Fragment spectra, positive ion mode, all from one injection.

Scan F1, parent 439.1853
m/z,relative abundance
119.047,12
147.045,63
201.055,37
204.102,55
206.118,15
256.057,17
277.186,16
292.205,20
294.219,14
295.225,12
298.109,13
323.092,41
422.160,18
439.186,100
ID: Tentative composition C24H27N2O6+. This scan alone may not settle the call. RT 2.7 min.

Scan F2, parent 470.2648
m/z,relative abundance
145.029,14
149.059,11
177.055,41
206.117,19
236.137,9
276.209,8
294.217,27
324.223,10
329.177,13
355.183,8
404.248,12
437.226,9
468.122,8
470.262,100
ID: Ion C26H36N3O5+, likely [M+H]+ of C26H35N3O5; structure open. This scan alone may not settle the call. RT 2.7 min.

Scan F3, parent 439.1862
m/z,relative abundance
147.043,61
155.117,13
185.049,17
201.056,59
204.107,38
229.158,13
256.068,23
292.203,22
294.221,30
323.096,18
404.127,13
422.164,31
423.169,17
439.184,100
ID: Tentative composition C24H27N2O6+. This scan alone may not settle the call. RT 2.8 min.

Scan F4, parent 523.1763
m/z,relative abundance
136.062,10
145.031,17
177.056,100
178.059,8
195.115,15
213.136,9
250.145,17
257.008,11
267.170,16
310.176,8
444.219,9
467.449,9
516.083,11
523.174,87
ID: Ion C24H31N2O9S+, likely [M+H]+ of C24H30N2O9S; structure open. This scan alone may not settle the call. RT 2.9 min.
Candidates for C24H30N2O9S [M+H]+, with the chance of each: COc1cc(CCC(=O)NCCCCNC(=O)C=Cc2ccc(OS(=O)(=O)O)c(OC)c2)ccc1O (in silico): 15% | not listed: 85%

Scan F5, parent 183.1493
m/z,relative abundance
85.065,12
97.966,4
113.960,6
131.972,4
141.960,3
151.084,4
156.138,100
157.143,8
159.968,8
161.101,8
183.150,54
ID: Ion C10H19N2O+, likely [M+H]+ of C10H18N2O; structure open. This scan alone may not settle the call. RT 3.0 min.

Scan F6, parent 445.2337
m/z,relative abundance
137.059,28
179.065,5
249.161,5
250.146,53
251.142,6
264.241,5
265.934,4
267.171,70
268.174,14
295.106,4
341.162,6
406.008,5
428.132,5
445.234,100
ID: Ion C24H33N2O6+, likely [M+H]+ of C24H32N2O6; structure open. RT 3.1 min.
Candidates for C24H32N2O6 [M+H]+, with the chance of each: JBIR-94, COc1cc(CCC(=O)NCCCCNC(=O)CCc2ccc(O)c(OC)c2)ccc1O: 39% | not listed: 61%

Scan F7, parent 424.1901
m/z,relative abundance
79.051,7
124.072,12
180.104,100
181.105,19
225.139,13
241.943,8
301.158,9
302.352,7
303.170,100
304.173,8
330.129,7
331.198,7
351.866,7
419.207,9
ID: Unknown. RT 3.1 min.

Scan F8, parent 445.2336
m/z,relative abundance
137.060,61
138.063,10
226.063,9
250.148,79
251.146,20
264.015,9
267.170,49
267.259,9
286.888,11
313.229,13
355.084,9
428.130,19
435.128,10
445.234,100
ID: Tentative composition C24H33N2O6+. RT 3.1 min.
Candidates for C24H32N2O6 [M+H]+, with the chance of each: JBIR-94, COc1cc(CCC(=O)NCCCCNC(=O)CCc2ccc(O)c(OC)c2)ccc1O: 39% | not listed: 61%

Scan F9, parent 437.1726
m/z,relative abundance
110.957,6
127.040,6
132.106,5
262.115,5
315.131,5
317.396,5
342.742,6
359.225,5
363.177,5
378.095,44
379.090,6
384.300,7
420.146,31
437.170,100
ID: Tentative composition C24H25N2O6+. This scan alone may not settle the call. RT 3.2 min.

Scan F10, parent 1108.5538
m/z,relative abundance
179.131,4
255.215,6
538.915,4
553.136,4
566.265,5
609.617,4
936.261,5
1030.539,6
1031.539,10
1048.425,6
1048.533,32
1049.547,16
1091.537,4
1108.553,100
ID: Tentative composition C52H86NO24+. RT 3.2 min.

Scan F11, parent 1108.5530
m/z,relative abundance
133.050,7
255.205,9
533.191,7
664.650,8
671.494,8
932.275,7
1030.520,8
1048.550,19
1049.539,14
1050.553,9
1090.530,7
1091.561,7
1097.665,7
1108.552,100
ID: Tentative composition C52H86NO24+. This scan alone may not settle the call. RT 3.2 min.

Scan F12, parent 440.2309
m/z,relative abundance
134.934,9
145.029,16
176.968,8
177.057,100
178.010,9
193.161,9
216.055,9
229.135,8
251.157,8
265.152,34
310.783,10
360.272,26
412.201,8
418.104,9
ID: Formula candidates: C19H38NO8S+ 0.11. Losses from the precursor: SO3 to 360.272. RT 3.5 min.

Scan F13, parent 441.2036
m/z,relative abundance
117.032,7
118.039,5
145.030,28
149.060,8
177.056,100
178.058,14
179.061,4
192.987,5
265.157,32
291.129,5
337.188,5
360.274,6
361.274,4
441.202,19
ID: Likely Diferuloyl putrescine, COc1cc(C=CC(=O)NCCCCNC(=O)C=Cc2ccc(O)c(OC)c2)ccc1O (C24H28N2O6, [M+H]+). RT 3.5 min.
Candidates for C24H28N2O6 [M+H]+, with the chance of each: Diferuloyl putrescine, COc1cc(C=CC(=O)NCCCCNC(=O)C=Cc2ccc(O)c(OC)c2)ccc1O: 79% | not listed: 21%

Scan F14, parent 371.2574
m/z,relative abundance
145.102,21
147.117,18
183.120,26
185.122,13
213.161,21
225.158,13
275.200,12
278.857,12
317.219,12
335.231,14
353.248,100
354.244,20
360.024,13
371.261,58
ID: Tentative composition C24H35O3+. RT 3.6 min.

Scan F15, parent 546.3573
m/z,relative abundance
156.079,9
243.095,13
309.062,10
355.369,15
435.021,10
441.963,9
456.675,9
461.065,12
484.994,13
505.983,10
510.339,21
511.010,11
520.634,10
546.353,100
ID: Tentative composition C30H48N3O6+. This scan alone may not settle the call. RT 3.7 min.

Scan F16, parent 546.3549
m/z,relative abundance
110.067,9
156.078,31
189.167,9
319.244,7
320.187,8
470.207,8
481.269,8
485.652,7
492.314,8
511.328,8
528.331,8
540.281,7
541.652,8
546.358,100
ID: The ion is C30H48N3O6+. This scan alone may not settle the call. RT 3.7 min.

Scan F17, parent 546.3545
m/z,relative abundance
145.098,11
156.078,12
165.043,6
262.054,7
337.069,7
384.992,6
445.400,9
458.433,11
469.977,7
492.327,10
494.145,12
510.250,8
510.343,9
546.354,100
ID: The ion is C30H48N3O6+. This scan alone may not settle the call. RT 3.7 min.

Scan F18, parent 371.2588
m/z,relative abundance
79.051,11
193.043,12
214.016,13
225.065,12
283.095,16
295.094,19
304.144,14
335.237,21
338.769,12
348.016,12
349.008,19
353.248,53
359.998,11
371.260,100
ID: The ion is C24H35O3+. Much of the strong signal is not assigned to this ion. RT 3.9 min.

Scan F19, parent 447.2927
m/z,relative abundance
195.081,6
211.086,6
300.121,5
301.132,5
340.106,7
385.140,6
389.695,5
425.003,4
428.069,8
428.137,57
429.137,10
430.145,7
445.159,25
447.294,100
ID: Tentative composition C21H44NaO8+. Another ion of the same compound would help confirm this. RT 3.9 min.

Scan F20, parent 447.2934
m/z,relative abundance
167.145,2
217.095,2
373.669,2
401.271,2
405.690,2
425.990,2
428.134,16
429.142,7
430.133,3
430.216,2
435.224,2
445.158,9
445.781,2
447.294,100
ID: Tentative composition C21H44NaO8+. Another ion of the same compound would help confirm this. RT 3.9 min.

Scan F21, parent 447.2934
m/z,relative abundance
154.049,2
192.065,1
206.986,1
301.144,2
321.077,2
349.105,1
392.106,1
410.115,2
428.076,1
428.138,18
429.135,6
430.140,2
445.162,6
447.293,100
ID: Tentative composition C21H44NaO8+. Another ion of the same compound would help confirm this. RT 3.9 min.

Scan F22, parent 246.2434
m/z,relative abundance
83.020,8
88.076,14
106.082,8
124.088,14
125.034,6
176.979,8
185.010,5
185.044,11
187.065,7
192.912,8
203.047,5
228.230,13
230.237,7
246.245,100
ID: Tentative composition C14H32NO2+. RT 3.9 min.

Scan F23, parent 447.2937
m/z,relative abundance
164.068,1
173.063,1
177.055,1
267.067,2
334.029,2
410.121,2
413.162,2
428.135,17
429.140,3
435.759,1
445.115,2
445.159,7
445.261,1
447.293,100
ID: Tentative composition C21H44NaO8+. Another ion of the same compound would help confirm this. RT 3.9 min.

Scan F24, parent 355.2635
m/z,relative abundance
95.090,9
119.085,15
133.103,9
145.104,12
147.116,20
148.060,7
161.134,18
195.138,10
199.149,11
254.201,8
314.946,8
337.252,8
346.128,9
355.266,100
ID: Tentative composition C24H35O2+. RT 4.0 min.

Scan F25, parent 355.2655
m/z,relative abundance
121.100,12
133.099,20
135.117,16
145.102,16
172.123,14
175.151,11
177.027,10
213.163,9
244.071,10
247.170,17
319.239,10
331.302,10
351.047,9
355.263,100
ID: The ion is C24H35O2+. This scan alone may not settle the call. RT 4.0 min.

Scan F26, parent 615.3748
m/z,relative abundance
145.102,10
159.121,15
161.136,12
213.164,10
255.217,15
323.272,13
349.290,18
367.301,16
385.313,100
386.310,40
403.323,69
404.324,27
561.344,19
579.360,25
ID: Ion C32H55O11+, likely [M+H]+ of C32H54O11; structure open. This scan alone may not settle the call. RT 4.1 min.

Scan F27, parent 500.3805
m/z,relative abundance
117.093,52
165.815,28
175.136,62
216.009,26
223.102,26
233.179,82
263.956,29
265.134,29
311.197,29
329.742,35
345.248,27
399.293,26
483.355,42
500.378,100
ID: Tentative composition C24H54NO9+. Much of the strong signal is not assigned to this ion. RT 4.2 min.

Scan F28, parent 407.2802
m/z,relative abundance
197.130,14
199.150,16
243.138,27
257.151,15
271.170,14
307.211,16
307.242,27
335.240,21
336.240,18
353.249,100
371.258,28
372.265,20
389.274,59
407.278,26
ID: Assigned ions: 371.258 C24H35O3+, 353.249 C24H33O2+. The ion is C24H39O5+. RT 4.3 min.

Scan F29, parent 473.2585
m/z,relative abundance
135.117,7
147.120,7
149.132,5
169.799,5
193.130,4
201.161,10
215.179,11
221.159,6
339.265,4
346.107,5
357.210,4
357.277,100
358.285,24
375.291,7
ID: Main product ions: 215.179 C16H23+, 147.120 C8H19S+, 135.117 C10H15+. The ion is C24H41O7S+. Much of the strong signal is not assigned to this ion. RT 4.4 min.

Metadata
Sample origin: Homo sapiens
MS platform: impact
Sample metadata: time: day 12; method: C18 reverse phase, ESI positive, Maxis Impact HD; clinical group: healthy; material: feces; extract: ethanol-water (9:1)
Data set: Malawi Legume Study
Keywords: Stool, metabolomics
